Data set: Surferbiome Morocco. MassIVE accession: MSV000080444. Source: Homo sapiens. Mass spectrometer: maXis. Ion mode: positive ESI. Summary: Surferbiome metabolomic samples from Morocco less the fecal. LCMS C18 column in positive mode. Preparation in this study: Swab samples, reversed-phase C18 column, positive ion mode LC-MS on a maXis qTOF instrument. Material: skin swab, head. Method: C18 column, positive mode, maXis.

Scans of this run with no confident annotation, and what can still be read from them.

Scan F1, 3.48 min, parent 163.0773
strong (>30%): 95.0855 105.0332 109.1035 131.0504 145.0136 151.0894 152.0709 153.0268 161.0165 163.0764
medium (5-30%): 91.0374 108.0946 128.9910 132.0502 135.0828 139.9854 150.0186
Best ion formula, uncertain: C10H11O2+. This scan alone may not settle the call.

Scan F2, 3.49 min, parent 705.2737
strong (>30%): 181.0516 [C9H9O4+] 343.1036 [C15H19O9+]
medium (5-30%): 81.0337 [C5H5O+] 103.1326 117.0720 [C9H9+] 133.1022 [C10H13+] 137.0598 [C8H9O2+] 139.0789 152.0438 155.0697 177.0945 [C11H13O2+] 182.0513 183.0699 185.1003 199.0607 [C9H11O5+] 203.1068 [C13H15O2+] 219.1038 [C13H15O3+] 228.1383 229.1362 234.1556 251.0970 305.2101 327.3199 344.1081 351.2112 [C27H27+] 365.1355 367.2064 [C27H27O+] 391.2089 395.2070 [C21H31O7+] 405.1606 440.7581 534.6685 552.2317 569.2104 [C30H33O11+] 583.7151 604.1915
Best ion formula, uncertain: C35H45O15+. This scan alone may not settle the call.

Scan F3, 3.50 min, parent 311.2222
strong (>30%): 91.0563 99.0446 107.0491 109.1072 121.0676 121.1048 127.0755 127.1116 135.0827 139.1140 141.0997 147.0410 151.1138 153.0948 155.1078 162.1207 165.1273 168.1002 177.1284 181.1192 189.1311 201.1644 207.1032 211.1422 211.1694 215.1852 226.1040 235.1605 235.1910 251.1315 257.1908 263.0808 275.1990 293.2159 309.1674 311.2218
Best ion formula, uncertain: C18H31O4+. This scan alone may not settle the call.

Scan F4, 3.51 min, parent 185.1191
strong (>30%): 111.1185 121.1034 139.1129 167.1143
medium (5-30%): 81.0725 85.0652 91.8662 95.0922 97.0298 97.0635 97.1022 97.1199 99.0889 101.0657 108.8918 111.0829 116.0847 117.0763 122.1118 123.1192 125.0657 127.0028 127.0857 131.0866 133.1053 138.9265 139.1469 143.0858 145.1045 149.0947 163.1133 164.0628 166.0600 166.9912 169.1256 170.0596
Ion formula C10H17O3+; adduct and structure open. Much of the strong signal is not assigned to this ion.

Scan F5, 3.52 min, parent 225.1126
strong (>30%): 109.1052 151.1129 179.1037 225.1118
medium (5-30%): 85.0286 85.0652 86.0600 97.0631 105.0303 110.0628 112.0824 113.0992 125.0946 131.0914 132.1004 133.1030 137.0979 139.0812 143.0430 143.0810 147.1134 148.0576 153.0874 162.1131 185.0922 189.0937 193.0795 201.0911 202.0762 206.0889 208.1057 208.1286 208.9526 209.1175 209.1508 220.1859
Best ion formula, uncertain: C12H17O4+. This scan alone may not settle the call. Much of the strong signal is not assigned to this ion.

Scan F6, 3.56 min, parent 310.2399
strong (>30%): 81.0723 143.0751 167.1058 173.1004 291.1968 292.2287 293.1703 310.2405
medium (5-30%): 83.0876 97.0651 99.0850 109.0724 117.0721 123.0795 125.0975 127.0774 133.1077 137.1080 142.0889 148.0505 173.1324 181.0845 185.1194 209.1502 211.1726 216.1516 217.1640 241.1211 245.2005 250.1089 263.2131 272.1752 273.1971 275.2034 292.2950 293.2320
Best ion formula, uncertain: C18H32NO3+.

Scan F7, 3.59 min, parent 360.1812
strong (>30%): 105.0355 [C7H5O+] 163.0780 [C10H11O2+]
medium (5-30%): 91.0620 98.9465 107.0554 114.0546 [C5H8NO2+] 114.1311 115.1122 [C7H15O+] 125.0635 135.1058 149.0972 [C10H13O+] 153.0874 164.0842 165.0829 167.1034 171.1008 172.8526 175.0881 177.0855 181.0905 189.0920 [C12H13O2+] 189.1312 233.1680 244.1898 245.2035 305.1615 309.2031 311.1287 [C19H19O4+] 325.1668 325.2064 326.2353 336.0231 343.2070 344.2205 344.2487 345.1875
Best ion formula, uncertain: C20H26NO5+. This scan alone may not settle the call.

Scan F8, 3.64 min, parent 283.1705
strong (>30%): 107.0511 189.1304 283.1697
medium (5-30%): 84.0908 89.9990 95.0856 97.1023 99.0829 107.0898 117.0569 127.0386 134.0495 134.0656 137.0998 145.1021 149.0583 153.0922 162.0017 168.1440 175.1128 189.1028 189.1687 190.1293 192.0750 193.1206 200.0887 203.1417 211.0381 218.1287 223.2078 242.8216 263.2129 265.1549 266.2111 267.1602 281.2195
Best ion formula, uncertain: C19H23O2+.

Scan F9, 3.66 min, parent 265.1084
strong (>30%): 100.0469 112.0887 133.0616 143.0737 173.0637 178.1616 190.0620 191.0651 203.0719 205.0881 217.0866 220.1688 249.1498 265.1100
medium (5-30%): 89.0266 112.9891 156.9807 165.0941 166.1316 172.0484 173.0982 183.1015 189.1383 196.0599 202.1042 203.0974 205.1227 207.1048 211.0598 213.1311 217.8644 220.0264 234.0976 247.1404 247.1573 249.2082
Best ion formula, uncertain: C14H17O5+. This scan alone may not settle the call. Much of the strong signal is not assigned to this ion.

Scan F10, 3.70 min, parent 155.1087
strong (>30%): 95.0869 [C7H11+] 155.1092 [precursor]
medium (5-30%): 81.0363 85.0293 [C4H5O2+] 87.0679 91.0562 [C7H7+] 93.0707 [C7H9+] 94.0742 95.0504 [C6H7O+] 97.9896 101.0615 [C5H9O2+] 107.0882 [C8H11+] 109.1046 113.0608 [C6H9O2+] 124.9922 127.0766 [C7H11O2+] 127.1133 [C8H15O+] 128.1208 136.9256 137.0675 137.0990 [C9H13O+] 137.1373 137.9744 138.1028 139.0811 139.1186 151.0134 152.0829
weak (<5%): 93.0857 109.0576 119.0873 [C9H11+] 140.8355
Ion C9H15O2+, likely [M+H]+ of C9H14O2; structure open.

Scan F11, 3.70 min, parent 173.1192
strong (>30%): 95.0873 [C7H11+] 155.1087 [C9H15O2+]
medium (5-30%): 81.0363 85.0285 [C4H5O2+] 93.0725 94.0761 99.0829 [C6H11O+] 100.1125 101.0664 103.0759 [C5H11O2+] 109.0639 109.1037 [C8H13+] 110.0064 113.0621 [C6H9O2+] 113.1029 119.0856 [C9H11+] 127.1102 132.0065 137.0951 138.1052 143.9954 145.0637 155.0612 156.1127 157.0055 157.1102 162.0673 166.1623
weak (<5%): 79.8986 99.0433 [C5H7O2+] 119.0483 125.9653 139.1233 154.9746 157.1600
Ion C9H17O3+, likely [M+H]+ of C9H16O3; structure open. This scan alone may not settle the call.
Chance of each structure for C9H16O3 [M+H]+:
- 0.22 Hexacyclonate, O=C(O)CC1(CO)CCCCC1
- 0.08 6-(2-hydroxybutyl)oxan-2-one, CCC(O)CC1CCCC(=O)O1
- 0.07 FA 9:1+1O, O=CCCCCCCCC(=O)O
- 0.06 8-oxo-nonanoic acid, CC(=O)CCCCCCC(=O)O
- 0.57 something else

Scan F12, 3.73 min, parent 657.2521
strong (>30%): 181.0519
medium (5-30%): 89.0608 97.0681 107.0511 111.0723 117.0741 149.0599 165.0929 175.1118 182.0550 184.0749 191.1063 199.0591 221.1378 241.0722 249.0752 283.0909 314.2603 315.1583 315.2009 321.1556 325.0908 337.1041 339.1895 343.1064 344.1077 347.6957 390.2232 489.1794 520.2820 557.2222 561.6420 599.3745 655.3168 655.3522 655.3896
By mass alone: 89.0608 C4H9O2+.

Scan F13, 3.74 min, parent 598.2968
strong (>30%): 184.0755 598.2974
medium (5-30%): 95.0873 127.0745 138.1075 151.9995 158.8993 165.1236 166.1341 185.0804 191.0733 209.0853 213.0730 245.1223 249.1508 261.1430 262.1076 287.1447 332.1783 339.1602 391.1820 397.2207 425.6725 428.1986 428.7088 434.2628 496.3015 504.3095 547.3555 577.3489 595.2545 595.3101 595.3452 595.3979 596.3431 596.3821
By mass alone: 165.1236 C6H17N2O3+, 95.0873 C7H11+.

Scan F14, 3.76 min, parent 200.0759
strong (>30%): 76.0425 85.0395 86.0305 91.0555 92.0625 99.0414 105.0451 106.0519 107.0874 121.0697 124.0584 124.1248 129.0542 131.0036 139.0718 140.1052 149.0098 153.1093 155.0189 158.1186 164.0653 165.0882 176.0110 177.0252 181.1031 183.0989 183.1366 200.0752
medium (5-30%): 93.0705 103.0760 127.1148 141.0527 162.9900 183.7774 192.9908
Ion formula C9H14NO2S+; adduct and structure open. This scan alone may not settle the call. Much of the strong signal is not assigned to this ion.

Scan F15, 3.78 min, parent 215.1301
strong (>30%): 105.0738 109.1025 [C8H13+] 133.1022 [C10H13+] 151.1127 [C10H15O+] 169.1235 [C10H17O2+] 197.1190 [C11H17O3+] 215.1278 [precursor]
medium (5-30%): 91.0588 92.0587 93.0714 [C7H9+] 96.0940 99.0769 103.0860 107.0862 [C8H11+] 115.0758 [C6H11O2+] 117.0612 123.1190 [C9H15+] 128.0792 144.0479 145.9413 148.8568 149.0460 150.8987 152.0657 152.0853 152.1146 152.1466 162.1408 168.1052 185.1056 187.0934 187.1232 196.2158 199.0944 200.0746 209.0846
Best ion formula, uncertain: C11H19O4+.

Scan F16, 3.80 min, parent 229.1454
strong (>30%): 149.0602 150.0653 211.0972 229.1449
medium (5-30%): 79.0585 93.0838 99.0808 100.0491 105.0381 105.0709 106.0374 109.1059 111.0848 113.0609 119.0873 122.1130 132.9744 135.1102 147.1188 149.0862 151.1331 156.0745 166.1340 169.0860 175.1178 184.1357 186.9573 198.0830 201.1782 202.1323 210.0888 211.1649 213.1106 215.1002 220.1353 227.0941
Best ion formula, uncertain: C12H21O4+. This ion alone may not settle the call. Much of the strong signal is not assigned to this ion.
